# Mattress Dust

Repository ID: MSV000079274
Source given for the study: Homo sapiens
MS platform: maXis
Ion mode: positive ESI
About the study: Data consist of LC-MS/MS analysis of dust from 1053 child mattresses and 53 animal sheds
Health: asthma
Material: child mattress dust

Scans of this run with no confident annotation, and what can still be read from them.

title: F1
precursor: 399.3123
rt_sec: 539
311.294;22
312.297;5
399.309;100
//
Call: [M+Na]+ of C21H44O5; a weak lead is 2-[2-[2-(2-tridecan-7-yloxyethoxy)ethoxy]ethoxy]ethanol, CCCCCCC(CCCCCC)OCCOCCOCCOCCO or something close to it. Another ion of the same compound would help confirm this. (p = 0.51).
Peak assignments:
311.294 C20H39O2+ loss of CH5NaO3
399.309 C21H44NaO5+ precursor

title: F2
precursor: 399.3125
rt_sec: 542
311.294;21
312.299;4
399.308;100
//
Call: [M+Na]+ of C21H44O5; a weak lead is 2-[2-[2-(2-tridecan-7-yloxyethoxy)ethoxy]ethoxy]ethanol, CCCCCCC(CCCCCC)OCCOCCOCCOCCO or something close to it. Another ion of the same compound would help confirm this. (p = 0.50).
Peak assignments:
311.294 C20H39O2+ loss of CH5NaO3
399.308 C21H44NaO5+ precursor

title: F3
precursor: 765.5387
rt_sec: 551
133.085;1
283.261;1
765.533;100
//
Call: Tentative composition C38H78NaO13+. Another ion of the same compound would help confirm this. (p = 0.64).
Peak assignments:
133.085 C6H13O3+
283.261 C18H35O2+
765.533 C38H78NaO13+ precursor

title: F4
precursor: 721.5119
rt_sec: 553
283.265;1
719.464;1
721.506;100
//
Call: Tentative composition C36H74NaO12+. Another ion of the same compound would help confirm this.

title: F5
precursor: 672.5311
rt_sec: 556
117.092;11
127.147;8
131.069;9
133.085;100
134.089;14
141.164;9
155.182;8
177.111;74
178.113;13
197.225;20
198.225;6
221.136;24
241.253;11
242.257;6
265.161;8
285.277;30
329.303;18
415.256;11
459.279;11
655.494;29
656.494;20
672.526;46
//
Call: [M+NH4]+ of C34H70O11; a weak lead is CCCCCCCCCCCCCCOCCOCCOCCOCCOCCOCCOCCOCCOCCOCCO or something close to it. (p = 0.52).
Peak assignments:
117.092 C6H13O2+
127.147 C9H19+
131.069 C6H11O3+
133.085 C6H13O3+
141.164 C10H21+
177.111 C8H17O4+
197.225 C14H29+
221.136 C10H21O5+
241.253 C16H33O+
285.277 C18H37O2+
329.303 C20H41O3+
415.256 C18H39O10+
459.279 C20H43O11+
655.494 C34H71O11+ loss of NH3
656.494 C33H70NO11+ loss of CH4
672.526 C34H74NO11+ precursor
Chance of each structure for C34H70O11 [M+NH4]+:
CCCCCCCCCCCCCCOCCOCCOCCOCCOCCOCCOCCOCCOCCOCCO 52%
other 48%

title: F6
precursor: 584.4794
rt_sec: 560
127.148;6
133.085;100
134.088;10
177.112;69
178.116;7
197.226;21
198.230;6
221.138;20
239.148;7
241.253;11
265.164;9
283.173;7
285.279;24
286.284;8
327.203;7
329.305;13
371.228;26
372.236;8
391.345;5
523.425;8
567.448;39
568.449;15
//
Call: [M+NH4]+ of C30H62O9; a weak lead is CCCCCCCCCCCCCCOCCOCCOCCOCCOCCOCCOCCOCCO or something close to it. Likely class: Organooxygen compounds. (p = 0.52).
Peak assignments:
127.148 C9H19+
133.085 C6H13O3+
177.112 C8H17O4+
197.226 C14H29+
221.138 C10H21O5+
239.148 C10H23O6+
241.253 C16H33O+
265.164 C12H25O6+
283.173 C12H27O7+
285.279 C18H37O2+
327.203 C14H31O8+
371.228 C16H35O9+
391.345 C22H47O5+
523.425 C28H59O8+ loss of C2H7NO
567.448 C30H63O9+ loss of NH3
Chance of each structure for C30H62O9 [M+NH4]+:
CCCCCCCCCCCCCCOCCOCCOCCOCCOCCOCCOCCOCCO 52%
other 48%

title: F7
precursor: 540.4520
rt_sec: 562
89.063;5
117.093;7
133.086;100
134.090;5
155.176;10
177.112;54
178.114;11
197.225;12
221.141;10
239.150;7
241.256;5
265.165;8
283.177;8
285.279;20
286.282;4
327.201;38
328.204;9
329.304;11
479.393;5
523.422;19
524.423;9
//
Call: Likely formula C28H58O8 ([M+NH4]+, ion C28H62NO8+). Likely class: Organooxygen compounds. This scan alone may not settle the call. (p = 0.80).
Peak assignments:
197.225 C14H29+
239.150 C10H23O6+
265.165 C12H25O6+
285.279 C18H37O2+
327.201 C14H31O8+
479.393 C26H55O7+ loss of C2H7NO
523.422 C28H59O8+ loss of NH3
Chance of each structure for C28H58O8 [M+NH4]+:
CCCCCCCCCCCCCCOCCOCCOCCOCCOCCOCCOCCO 32%
other 68%

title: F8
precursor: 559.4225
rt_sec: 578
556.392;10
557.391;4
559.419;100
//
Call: Tentative composition C29H60NaO8+. This scan alone may not settle the call.

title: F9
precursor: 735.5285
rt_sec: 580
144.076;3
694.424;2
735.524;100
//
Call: Tentative composition C37H76NaO12+. Another ion of the same compound would help confirm this.

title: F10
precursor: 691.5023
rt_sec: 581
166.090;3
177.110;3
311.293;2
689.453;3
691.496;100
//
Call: Tentative composition C35H72NaO11+. This scan alone may not settle the call.

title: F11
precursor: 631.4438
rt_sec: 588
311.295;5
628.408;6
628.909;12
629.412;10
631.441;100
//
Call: Tentative composition C32H64NaO10+.

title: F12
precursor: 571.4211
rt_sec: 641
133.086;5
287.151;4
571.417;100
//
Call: Likely formula C30H60O8 ([M+Na]+, ion C30H60NaO8+). Another ion of the same compound would help confirm this. (p = 0.74).
Peak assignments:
287.151 C14H23O6+
571.417 C30H60NaO8+ precursor

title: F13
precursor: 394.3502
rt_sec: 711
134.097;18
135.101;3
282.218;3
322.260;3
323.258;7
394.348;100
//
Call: [M+H]+ of C28H43N; best candidate, uncertain: DODPA, CC(C)(C)CC(C)(C)c1ccc(Nc2ccc(C(C)(C)CC(C)(C)C)cc2)cc1. (p = 0.68).
Peak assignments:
134.097 C9H12N+
282.218 C20H28N+
394.348 C28H44N+ precursor
Chance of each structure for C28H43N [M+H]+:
DODPA, CC(C)(C)CC(C)(C)c1ccc(Nc2ccc(C(C)(C)CC(C)(C)C)cc2)cc1 68%
CCCCCC(C)(C)c1ccc(Nc2ccc(C(C)(C)CCCCC)cc2)cc1 12%
CCC(C)(C)C(C)(C)c1ccc(Nc2ccc(C(C)(C)C(C)(C)CC)cc2)cc1 4%
other 16%

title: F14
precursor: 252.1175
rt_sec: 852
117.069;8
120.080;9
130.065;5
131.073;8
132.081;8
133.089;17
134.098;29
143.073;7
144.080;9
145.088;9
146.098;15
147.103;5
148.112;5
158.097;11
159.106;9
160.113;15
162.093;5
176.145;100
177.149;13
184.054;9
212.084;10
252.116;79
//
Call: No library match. Candidate ion formulas, none certain: C12H18N3OS+ 0.13.
